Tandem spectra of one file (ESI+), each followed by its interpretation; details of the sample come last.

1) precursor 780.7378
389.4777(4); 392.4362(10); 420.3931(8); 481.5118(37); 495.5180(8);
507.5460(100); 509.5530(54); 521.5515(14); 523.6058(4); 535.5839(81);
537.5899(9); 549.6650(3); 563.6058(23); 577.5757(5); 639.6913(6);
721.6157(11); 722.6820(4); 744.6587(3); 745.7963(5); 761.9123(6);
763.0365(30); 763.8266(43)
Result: Tentative composition C49H98NO5+. Retention time: 71.1 min.

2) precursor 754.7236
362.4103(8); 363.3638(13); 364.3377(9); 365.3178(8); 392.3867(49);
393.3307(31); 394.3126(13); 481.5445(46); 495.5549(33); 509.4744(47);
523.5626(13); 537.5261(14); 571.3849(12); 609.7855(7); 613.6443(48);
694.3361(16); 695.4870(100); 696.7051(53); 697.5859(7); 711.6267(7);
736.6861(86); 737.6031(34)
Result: Tentative composition C47H96NO5+. A better scan would help confirm this. Retention time: 71.1 min.

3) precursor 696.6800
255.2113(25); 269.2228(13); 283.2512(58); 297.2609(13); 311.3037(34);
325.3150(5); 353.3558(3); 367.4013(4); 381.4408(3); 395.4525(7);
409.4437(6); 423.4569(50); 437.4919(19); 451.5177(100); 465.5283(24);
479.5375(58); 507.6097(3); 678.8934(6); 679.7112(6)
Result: Tentative composition C44H90NO4+. A better scan would help confirm this. Retention time: 71.2 min.

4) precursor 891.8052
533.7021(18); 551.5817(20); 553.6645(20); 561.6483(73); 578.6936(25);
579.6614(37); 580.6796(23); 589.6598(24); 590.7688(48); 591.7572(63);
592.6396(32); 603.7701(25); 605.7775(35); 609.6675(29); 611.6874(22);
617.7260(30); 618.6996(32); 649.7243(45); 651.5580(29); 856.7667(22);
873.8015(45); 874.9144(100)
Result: Tentative composition C55H107N2O6+. This ion alone may not settle the call. Retention time: 71.2 min.

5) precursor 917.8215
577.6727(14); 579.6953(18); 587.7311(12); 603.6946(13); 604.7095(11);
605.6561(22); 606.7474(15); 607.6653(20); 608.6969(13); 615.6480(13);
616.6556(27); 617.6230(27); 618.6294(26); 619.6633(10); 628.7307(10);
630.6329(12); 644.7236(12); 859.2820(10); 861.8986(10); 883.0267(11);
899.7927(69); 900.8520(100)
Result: Tentative composition C57H109N2O6+. A better scan would help confirm this. Retention time: 71.2 min.

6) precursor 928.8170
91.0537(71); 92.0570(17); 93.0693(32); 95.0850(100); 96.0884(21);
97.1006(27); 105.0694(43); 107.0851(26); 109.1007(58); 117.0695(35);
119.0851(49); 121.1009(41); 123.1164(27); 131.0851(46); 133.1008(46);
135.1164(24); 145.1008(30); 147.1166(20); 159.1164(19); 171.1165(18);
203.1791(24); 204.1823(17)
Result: Tentative composition C59H108NO6+. Retention time: 71.3 min.

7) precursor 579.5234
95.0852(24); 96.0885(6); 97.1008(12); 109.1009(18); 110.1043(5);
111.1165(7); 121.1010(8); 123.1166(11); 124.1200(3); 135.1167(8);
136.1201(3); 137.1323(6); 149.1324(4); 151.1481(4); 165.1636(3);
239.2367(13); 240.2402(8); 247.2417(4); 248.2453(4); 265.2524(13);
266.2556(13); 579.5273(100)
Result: By mass alone: 165.1636 C12H21+, 151.1481 C11H19+, 149.1324 C11H17+, 137.1323 C10H17+, 135.1167 C10H15+, 123.1166 C9H15+, 121.1010 C9H13+, 111.1165 C8H15+, 109.1009 C8H13+, 97.1008 C7H13+, 95.0852 C7H11+. Formula: undetermined. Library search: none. Retention time: 71.3 min.

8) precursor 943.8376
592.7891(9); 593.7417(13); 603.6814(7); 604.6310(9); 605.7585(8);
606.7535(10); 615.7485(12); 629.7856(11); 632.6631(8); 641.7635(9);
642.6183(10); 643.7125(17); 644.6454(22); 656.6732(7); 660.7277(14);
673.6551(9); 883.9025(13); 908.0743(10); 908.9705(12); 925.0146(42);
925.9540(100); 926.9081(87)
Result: Tentative composition C59H111N2O6+. This ion alone may not settle the call. Retention time: 71.4 min.

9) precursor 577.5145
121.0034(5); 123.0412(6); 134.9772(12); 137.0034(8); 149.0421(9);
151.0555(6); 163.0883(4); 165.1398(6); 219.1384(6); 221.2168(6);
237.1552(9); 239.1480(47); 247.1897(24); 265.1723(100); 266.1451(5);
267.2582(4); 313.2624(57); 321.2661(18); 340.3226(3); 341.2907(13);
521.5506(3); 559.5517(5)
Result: Ion formula C37H69O4+; adduct and structure open. A better scan would help confirm this. Retention time: 71.6 min.

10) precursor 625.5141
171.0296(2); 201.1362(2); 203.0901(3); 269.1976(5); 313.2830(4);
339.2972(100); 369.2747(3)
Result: Ion formula C39H70NaO4+; adduct and structure open. This ion alone may not settle the call. Much of the strong signal is not assigned to this ion. Retention time: 71.6 min.

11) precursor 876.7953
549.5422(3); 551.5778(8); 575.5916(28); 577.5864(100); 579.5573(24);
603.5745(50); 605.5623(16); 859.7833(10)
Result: Ion formula C55H106NO6+; adduct and structure open. A better scan would help confirm this. Retention time: 71.6 min.

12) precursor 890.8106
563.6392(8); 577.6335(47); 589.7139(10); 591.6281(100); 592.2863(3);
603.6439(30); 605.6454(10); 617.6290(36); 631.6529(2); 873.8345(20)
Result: Ion formula C56H108NO6+; adduct and structure open. Class: Glycerolipids. A better scan would help confirm this. Retention time: 71.6 min.
Annotated peaks: 603.6439 C42H83O+

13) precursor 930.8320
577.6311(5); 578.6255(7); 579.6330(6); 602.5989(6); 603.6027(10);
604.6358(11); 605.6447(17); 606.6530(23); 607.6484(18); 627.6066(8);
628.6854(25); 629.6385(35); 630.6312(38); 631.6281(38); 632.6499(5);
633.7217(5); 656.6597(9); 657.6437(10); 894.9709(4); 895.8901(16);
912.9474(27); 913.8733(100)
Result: Ion formula C59H110NO6+; adduct and structure open. What was isolated is the M+2 isotope of that ion. Retention time: 71.6 min.

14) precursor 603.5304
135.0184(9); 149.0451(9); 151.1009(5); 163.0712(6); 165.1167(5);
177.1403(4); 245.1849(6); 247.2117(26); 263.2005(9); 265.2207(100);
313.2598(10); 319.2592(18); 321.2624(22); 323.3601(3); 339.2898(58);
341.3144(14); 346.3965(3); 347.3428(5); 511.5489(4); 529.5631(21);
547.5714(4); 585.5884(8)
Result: Tentative composition C39H71O4+. Retention time: 71.6 min.

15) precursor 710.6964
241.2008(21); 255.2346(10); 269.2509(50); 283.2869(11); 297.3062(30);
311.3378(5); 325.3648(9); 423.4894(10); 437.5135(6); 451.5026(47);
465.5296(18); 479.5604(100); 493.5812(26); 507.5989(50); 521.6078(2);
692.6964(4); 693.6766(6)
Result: Tentative composition C45H92NO4+. Retention time: 71.6 min.

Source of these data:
Organism or sample type: Homo sapiens
MS platform: LTQ Orbitrap Velos
Study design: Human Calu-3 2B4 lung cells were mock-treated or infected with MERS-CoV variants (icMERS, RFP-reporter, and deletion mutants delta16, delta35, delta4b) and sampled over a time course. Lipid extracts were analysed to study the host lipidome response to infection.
Treatment: mock infection
Method: lipidomics, positive mode
Time: 7 hours
Material: Calu-3 2B4 cells
Dataset: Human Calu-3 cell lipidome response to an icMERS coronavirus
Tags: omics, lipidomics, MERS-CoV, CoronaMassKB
